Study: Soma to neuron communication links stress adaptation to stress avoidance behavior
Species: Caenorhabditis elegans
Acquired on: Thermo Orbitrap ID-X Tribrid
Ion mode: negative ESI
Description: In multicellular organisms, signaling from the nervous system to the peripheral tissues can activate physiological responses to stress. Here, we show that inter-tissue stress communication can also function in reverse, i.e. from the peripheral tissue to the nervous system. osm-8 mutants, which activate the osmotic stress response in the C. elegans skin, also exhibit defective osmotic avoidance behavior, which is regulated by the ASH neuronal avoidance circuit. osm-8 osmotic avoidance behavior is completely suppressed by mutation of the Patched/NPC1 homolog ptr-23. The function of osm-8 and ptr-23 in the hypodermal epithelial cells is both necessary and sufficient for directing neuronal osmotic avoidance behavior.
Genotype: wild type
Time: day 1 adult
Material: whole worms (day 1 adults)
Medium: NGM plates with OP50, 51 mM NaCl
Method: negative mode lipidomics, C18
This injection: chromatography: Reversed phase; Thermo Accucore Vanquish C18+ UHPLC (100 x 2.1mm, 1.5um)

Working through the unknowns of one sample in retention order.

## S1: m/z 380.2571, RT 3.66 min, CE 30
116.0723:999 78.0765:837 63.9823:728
The ion is C19H39ClNO4-. This ion alone may not settle the call.

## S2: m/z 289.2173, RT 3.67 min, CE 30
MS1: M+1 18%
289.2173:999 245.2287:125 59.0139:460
Tentative composition C19H29O2-. Estimated probability 0.54.
Peak formulas, by exact mass: m/z 59.0139 C2H3O2-; m/z 289.2173 precursor

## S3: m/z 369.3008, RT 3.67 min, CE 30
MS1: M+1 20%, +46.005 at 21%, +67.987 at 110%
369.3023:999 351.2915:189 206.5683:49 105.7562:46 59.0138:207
The ion is C22H41O4-. Estimated probability 0.99.
Peak formulas, by exact mass: m/z 59.0138 C2H3O2-; m/z 351.2915 C22H39O3-; m/z 369.3023 precursor
Chance of each structure for C22H42O4 [M-H]-: Docosanedioate, O=C(O)CCCCCCCCCCCCCCCCCCCCC(=O)O, p=18%; not listed, p=82%

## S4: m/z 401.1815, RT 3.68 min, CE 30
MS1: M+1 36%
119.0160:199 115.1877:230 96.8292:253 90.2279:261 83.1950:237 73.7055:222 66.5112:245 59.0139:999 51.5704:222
Tentative composition C19H29O9-. This scan alone may not settle the call. Some main peaks are unassigned, so the spectrum may be mixed.

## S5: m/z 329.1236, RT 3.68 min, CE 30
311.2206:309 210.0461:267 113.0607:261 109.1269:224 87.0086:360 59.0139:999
The ion is C15H21O8-. This scan alone may not settle the call. Estimated probability 0.93. The spectrum may be mixed.
Peak formulas, by exact mass: m/z 59.0139 C2H3O2-; m/z 87.0086 C3H3O3-; m/z 113.0607 C6H9O2-

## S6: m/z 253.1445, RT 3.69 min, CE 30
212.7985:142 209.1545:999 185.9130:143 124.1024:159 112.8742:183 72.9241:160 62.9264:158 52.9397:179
Likely formula C14H22O4 ([M-H]-, ion C14H21O4-). The spectrum may be mixed.

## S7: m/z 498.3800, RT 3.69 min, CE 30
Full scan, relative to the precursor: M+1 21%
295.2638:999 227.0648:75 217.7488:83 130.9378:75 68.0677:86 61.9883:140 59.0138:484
Ranked ion formulas (unconfirmed): C28H52NO6- (score 0.82, explains 65%). Under C28H52NO6-: fragments: 295.2638 C19H35O2-, 59.0138 C2H3O2-. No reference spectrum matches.

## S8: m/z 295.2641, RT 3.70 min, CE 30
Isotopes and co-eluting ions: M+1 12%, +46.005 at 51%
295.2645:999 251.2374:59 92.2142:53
Tentative composition C19H35O2-. This scan alone may not settle the call. Estimated probability 0.79.
Peak formulas, by exact mass: m/z 251.2374 C17H31O-; m/z 295.2645 precursor

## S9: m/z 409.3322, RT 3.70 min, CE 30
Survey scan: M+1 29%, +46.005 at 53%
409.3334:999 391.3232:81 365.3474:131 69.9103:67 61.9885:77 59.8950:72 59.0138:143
The ion is C25H45O4-. This scan alone may not settle the call.

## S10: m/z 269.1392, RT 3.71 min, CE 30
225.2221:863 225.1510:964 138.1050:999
Tentative composition C14H21O5-. The spectrum may be mixed.

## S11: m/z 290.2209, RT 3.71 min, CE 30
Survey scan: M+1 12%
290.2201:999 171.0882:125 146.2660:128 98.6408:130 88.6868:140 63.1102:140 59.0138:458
Tentative composition C19H29O2-. What was isolated is the M+1 isotope of that ion.

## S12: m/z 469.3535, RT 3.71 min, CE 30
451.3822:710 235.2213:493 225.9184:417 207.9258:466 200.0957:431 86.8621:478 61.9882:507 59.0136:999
Tentative composition C27H49O6-. This scan alone may not settle the call. The spectrum may be mixed.

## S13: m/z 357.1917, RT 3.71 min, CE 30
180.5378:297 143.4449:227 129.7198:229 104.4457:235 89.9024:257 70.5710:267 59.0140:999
The ion is C18H29O7-. This scan alone may not settle the call. Some main peaks are unassigned, so the spectrum may be mixed. The spectrum may be mixed.

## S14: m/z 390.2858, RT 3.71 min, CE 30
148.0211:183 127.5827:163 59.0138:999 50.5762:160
The ion is C20H40NO6-. This scan alone may not settle the call. Estimated probability 0.90. The spectrum may be mixed.
Peak formulas, by exact mass: m/z 59.0138 C2H3O2-

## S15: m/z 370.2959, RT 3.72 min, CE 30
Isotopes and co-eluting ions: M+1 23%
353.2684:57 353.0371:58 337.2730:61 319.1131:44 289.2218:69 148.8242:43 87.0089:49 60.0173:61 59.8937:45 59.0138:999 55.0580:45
The ion is C21H40NO4-. This scan alone may not settle the call. Estimated probability 0.98.
Peak formulas, by exact mass: m/z 59.0138 C2H3O2-; m/z 87.0089 C3H3O3-
